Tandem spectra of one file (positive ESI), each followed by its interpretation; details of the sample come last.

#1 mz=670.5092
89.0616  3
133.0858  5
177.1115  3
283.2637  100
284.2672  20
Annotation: [M+NH4]+ of C34H68O11; probably CCCCCCCCCCCCCCCC(=O)OCCOCCOCCOCCOCCOCCOCCOCCOCCO or a near isomer. Likely class: Fatty Acyls. It comes off at 507 s.
Structure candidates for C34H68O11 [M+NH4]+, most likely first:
- CCCCCCCCCCCCCCCC(=O)OCCOCCOCCOCCOCCOCCOCCOCCOCCO: 71%
- other: 29%
Assigned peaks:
- 283.2637 = C18H35O2+
- 133.0858 = C6H13O3+

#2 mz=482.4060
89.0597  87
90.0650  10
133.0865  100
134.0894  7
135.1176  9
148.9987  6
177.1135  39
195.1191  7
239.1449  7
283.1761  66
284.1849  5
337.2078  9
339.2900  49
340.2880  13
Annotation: Ion C25H56NO7+, likely [M+NH4]+ of C25H52O7; structure open. Likely class: Organooxygen compounds. A better scan would help confirm this. It comes off at 465 s.
Structure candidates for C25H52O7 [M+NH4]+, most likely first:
- CCCCCCCCCCCCCOCCOCCOCCOCCOCCOCCO: 22%
- CCCCCCCCCCCC(C)OCCOCCOCCOCCOCCOCCO (in silico): 6%
- other: 72%
Assigned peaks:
- 283.1761 = C12H27O7+
- 135.1176 = C10H15+

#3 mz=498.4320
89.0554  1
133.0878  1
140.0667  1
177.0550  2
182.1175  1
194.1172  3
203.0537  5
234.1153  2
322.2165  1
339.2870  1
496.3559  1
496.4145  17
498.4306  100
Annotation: Ranked ion formulas (unconfirmed): C33H56NO2+, score 0.69. If right, neutral C33H55NO2, [M+H]+. If C33H56NO2+: assigned ions: 194.1172 C11H16NO2+, 182.1175 C10H16NO2+. It comes off at 495 s.

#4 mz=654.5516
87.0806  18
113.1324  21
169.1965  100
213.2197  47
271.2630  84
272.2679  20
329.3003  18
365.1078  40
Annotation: Low-mass fragments fit 113.1324 C8H17+, 87.0806 C5H11O+. It comes off at 570 s.

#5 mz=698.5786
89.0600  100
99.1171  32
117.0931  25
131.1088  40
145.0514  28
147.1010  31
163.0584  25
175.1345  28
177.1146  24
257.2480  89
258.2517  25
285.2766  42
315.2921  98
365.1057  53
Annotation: Tentative composition C37H80NO10+. This spectrum alone may not be enough to confirm it. It comes off at 562 s.
Assigned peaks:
- 315.2921 = C22H37N+•
- 257.2480 = C16H33O2+
- 147.1010 = C7H15O3+
- 99.1171 = C7H15+

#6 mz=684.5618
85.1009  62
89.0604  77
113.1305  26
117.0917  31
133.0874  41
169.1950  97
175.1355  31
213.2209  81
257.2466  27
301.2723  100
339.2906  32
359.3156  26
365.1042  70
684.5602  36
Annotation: Ion formula C36H78NO10+; adduct and structure open. It comes off at 544 s.
Assigned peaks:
- 684.5602 = C36H78NO10+ precursor
- 359.3156 = C21H43O4+
- 339.2906 = C21H39O3+
- 213.2209 = C14H29O+
- 175.1355 = C12H17N+•
- 169.1950 = C12H25+
- 117.0917 = C6H13O2+
- 85.1009 = C6H13+

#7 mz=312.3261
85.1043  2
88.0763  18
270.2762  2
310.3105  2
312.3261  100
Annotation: Ion C20H42NO+, likely [M+H]+ of C20H41NO; structure open. It comes off at 539 s.
Structure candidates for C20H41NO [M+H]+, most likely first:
- 4-hexadecylmorpholine, CCCCCCCCCCCCCCCCN1CCOCC1: 15%
- other: 85%
Assigned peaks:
- 312.3261 = C20H42NO+ precursor
- 88.0763 = C4H10NO+

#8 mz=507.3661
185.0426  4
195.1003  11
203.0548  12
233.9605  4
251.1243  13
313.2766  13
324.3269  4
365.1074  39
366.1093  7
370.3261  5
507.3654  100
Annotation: Ion formula C28H52NaO6+; adduct and structure open. A better scan would help confirm this. It comes off at 553 s.

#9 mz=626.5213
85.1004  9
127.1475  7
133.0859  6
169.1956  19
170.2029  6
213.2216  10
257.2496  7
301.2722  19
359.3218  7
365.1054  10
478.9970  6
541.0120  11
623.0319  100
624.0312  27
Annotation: Low-mass fragments fit 169.1956 C12H25+. It comes off at 530 s.

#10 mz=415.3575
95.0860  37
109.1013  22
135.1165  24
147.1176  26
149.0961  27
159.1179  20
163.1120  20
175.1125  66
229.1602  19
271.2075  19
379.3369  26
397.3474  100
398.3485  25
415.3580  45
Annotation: Ion C28H47O2+, likely [M+H]+ of C28H46O2; structure open. A better scan would help confirm this. It comes off at 555 s.
Structure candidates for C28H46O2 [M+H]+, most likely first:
- CC(C)C(C)CCC(C)C1CCC2C3C(C=O)=C4CC(O)CCC4(C)C3CCC12C: 11%
- 7-Ketocampesterol, CC(C)C(C)CCC(C)C1CCC2C3C(=O)C=C4CC(O)CCC4(C)C3CCC12C: 6%
- CC(CCCC(C)(C)C)C1CCC2C3C(=O)C=C4CC(O)CCC4(C)C3CCC12C: 4%
- CCC(CCCC1CCC2C3C(=O)C=C4CC(O)CCC4(C)C3CCC12C)C(C)C: 4%
- other: 75%
Assigned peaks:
- 415.3580 = C28H47O2+ precursor
- 397.3474 = C28H45O+ (loss of H2O)
- 379.3369 = C28H43+ (loss of 2 H2O)
- 271.2075 = C19H27O+
- 229.1602 = C16H21O+
- 175.1125 = C12H15O+
- 163.1120 = C11H15O+
- 159.1179 = C12H15+
- 149.0961 = C10H13O+
- 147.1176 = C11H15+
- 135.1165 = C10H15+
- 109.1013 = C8H13+
- 95.0860 = C7H11+

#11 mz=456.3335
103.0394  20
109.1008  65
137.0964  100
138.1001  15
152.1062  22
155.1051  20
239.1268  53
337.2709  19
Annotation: Tentative composition C25H46NO6+. It comes off at 502 s.
Structure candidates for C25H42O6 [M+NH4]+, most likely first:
- COC(=O)C(C)C1CCC(C)(CCC=C(C)CCC(=O)C(C)(C)CCCC(C)=O)OO1: 12%
- other: 88%
Assigned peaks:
- 137.0964 = C9H13O+
- 109.1008 = C8H13+
- 103.0394 = C4H7O3+

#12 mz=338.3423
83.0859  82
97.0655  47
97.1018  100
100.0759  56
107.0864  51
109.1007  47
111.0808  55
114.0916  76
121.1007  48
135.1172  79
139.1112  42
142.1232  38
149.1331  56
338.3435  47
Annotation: Ion C22H44NO+, likely [M+H]+ of C22H43NO; structure open. Likely class: Fatty Acyls. It comes off at 560 s.
Assigned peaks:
- 338.3435 = C22H44NO+ precursor
- 149.1331 = C11H17+
- 142.1232 = C8H16NO+
- 139.1112 = C9H15O+
- 135.1172 = C10H15+
- 121.1007 = C9H13+
- 114.0916 = C6H12NO+
- 111.0808 = C7H11O+
- 109.1007 = C8H13+
- 107.0864 = C8H11+
- 100.0759 = C5H10NO+
- 97.1018 = C7H13+
- 97.0655 = C6H9O+
- 83.0859 = C6H11+

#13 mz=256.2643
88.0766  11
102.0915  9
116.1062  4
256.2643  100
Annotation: [M+H]+ of C16H33NO; probably Palmitamide, CCCCCCCCCCCCCCCC(N)=O or a near isomer. Likely class: Fatty Acyls. It comes off at 475 s.
Structure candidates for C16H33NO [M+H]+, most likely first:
- Palmitamide, CCCCCCCCCCCCCCCC(N)=O: 77%
- other: 23%
Assigned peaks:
- 256.2643 = C16H34NO+ precursor
- 102.0915 = C5H12NO+
- 88.0766 = C4H10NO+

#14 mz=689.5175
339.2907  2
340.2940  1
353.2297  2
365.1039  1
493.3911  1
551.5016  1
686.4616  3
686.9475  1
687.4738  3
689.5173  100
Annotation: Ion formula C36H74NaO10+; adduct and structure open. Another ion of the same compound would help confirm this. It comes off at 543 s.

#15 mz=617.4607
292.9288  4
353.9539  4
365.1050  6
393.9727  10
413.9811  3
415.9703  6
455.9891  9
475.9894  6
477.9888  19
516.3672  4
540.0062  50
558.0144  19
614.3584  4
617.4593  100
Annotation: Tentative composition C32H66NaO9+. Another ion of the same compound would help confirm this. It comes off at 515 s.

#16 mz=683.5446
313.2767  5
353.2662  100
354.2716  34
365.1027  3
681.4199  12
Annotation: Ion formula C38H76NaO8+; adduct and structure open. A better scan would help confirm this. It comes off at 485 s.
Assigned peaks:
- 353.2662 = C19H38NaO4+

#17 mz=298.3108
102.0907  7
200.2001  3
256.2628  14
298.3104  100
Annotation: Ion C19H40NO+, likely [M+H]+ of C19H39NO; structure open. Likely class: Fatty Acyls. A better scan would help confirm this. It comes off at 531 s.
Structure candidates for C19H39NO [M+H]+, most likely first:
- Hexadecanoic acid propylamide, CCCCCCCCCCCCCCCC(=O)NCCC: 20%
- N,N-dimethylheptadecanamide, CCCCCCCCCCCCCCCCC(=O)N(C)C: 10%
- other: 70%
Assigned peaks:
- 298.3104 = C19H40NO+ precursor
- 256.2628 = C16H34NO+ (loss of C3H6)
- 102.0907 = C5H12NO+

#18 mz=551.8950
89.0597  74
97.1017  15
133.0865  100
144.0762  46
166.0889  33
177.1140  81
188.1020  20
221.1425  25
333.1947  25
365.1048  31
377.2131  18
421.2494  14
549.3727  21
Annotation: Low-mass fragments fit 133.0865 C6H13O3+, 97.1017 C7H13+, 89.0597 C4H9O2+. Commonly read as 133.0865 (polyethylene glycol unit), 89.0597 (polyethylene glycol unit), though other structures fit. It comes off at 554 s.

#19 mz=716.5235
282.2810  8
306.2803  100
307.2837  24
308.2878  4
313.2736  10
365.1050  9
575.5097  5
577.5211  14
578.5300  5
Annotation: Ion C39H75NO8P+, likely [M+H]+ of C39H74NO8P; structure open. Likely class: Glycerophospholipids. It comes off at 533 s.
Structure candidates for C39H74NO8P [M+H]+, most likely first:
- LNAPE 16:0/N-18:2, CCCCCC=CCC=CCCCCCCCC(=O)NCCOP(=O)(O)OCC(O)COC(=O)CCCCCCCCCCCCCCC: 30%
- CCCCCC=CCC=CCCCCCCCC(=O)NCCOP(=O)(O)OCC(COCCCCCCCCCCCCCC)OC(C)=O: 8%
- CCCCCC=CCC=CCCCCCCCC(=O)NCCOP(=O)(O)OCC(COCCCCCCCCCCC(C)C)OC(=O)CC: 4%
- other: 58%
Assigned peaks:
- 577.5211 = C37H69O4+
- 313.2736 = C19H37O3+
- 306.2803 = C20H36NO+
- 282.2810 = C18H36NO+

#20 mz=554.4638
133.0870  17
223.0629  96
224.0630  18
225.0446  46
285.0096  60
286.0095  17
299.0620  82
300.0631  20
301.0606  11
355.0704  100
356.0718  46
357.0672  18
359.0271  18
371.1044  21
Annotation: No annotation. It comes off at 514 s.

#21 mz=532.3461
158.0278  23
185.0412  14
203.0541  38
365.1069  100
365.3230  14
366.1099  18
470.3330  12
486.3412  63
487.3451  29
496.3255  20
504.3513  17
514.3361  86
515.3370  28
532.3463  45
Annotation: Precursor loses H2O to 514.3361, CO to 504.3513, 2 H2O to 496.3255, CH2O2 to 486.3412. It comes off at 578 s.

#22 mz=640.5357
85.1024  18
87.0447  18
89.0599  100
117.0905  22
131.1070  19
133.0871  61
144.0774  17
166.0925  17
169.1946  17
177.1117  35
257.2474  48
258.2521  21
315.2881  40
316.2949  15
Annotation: Ion C34H74NO9+, likely [M+NH4]+ of C34H70O9; structure open. It comes off at 548 s.
Structure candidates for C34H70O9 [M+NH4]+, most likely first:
- CCCCCCCCCCCCCCCCCCOCCOCCOCCOCCOCCOCCOCCOCCO: 43%
- CCCCCCCCCCOCCOCCOCCOCCOCCOCCOCCOCCOCCCCCCCC: 9%
- other: 48%
Assigned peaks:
- 257.2474 = C16H33O2+
- 169.1946 = C12H25+
- 131.1070 = C7H15O2+
- 117.0905 = C6H13O2+
- 87.0447 = C4H7O2+

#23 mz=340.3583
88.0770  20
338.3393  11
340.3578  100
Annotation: Ion formula C22H46NO+; adduct and structure open. A better scan would help confirm this. It comes off at 576 s.

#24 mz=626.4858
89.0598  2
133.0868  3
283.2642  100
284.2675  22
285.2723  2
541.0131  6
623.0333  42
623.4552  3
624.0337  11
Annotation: Tentatively CCCCCCCCCCCCCCCC(=O)OCCOCCOCCOCCOCCOCCOCCOCCO or a related isomer (C32H64O10, [M+NH4]+). A better scan would help confirm this. It comes off at 508 s.
Structure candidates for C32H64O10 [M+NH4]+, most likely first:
- CCCCCCCCCCCCCCCC(=O)OCCOCCOCCOCCOCCOCCOCCOCCO: 58%
- other: 42%
Assigned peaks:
- 283.2642 = C18H35O2+

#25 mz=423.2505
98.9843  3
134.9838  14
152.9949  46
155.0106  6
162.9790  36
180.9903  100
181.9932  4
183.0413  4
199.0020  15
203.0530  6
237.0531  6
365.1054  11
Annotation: [M+H]+ of C20H39O7P; best candidate, uncertain: dibutyl 2-dibutoxyphosphorylbutanedioate, CCCCOC(=O)CC(C(=O)OCCCC)P(=O)(OCCCC)OCCCC. Likely class: Organic phosphonic acids and derivatives. It comes off at 456 s.
Structure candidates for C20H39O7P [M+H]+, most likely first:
- dibutyl 2-dibutoxyphosphorylbutanedioate, CCCCOC(=O)CC(C(=O)OCCCC)P(=O)(OCCCC)OCCCC: 63%
- other: 37%
Assigned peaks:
- 237.0531 = C8H14O6P+
- 180.9903 = C4H6O6P+
- 162.9790 = C4H4O5P+
- 155.0106 = C3H8O5P+
- 152.9949 = C3H6O5P+
- 134.9838 = C3H4O4P+

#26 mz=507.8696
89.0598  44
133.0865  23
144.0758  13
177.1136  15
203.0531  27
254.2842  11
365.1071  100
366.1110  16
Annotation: Low-mass fragments fit 133.0865 C6H13O3+, 89.0598 C4H9O2+. Commonly read as 133.0865 (polyethylene glycol unit), 89.0598 (polyethylene glycol unit), though other structures fit. It comes off at 557 s.

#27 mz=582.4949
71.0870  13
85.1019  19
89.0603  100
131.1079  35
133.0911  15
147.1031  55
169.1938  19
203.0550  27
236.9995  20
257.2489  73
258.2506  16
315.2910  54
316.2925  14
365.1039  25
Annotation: Low-mass fragments fit 89.0603 C4H9O2+, 85.1019 C6H13+. Commonly read as 89.0603 (polyethylene glycol unit), though other structures fit. It comes off at 536 s.

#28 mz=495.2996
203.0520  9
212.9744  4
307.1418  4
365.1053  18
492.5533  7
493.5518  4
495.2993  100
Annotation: Ion formula C29H45NaO3P+; adduct and structure open. Another ion of the same compound would help confirm this. It comes off at 564 s.

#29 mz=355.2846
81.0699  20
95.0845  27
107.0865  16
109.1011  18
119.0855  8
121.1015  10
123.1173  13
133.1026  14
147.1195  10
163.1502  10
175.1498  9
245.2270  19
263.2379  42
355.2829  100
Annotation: Low-mass fragments fit 123.1173 C9H15+, 121.1015 C9H13+, 119.0855 C9H11+, 109.1011 C8H13+, 107.0865 C8H11+, 81.0699 C6H9+. It comes off at 461 s.

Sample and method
Source given for the study: food metagenome
MS platform: maXis
Preparation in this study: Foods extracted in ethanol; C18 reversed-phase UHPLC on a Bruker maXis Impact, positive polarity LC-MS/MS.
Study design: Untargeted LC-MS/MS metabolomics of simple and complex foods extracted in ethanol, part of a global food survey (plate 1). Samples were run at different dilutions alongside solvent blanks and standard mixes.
Extract: ethanol
Method: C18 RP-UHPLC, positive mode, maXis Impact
Material: food
Dose: 1x dilution
Project: FOOD Project - Plate 1
Keywords: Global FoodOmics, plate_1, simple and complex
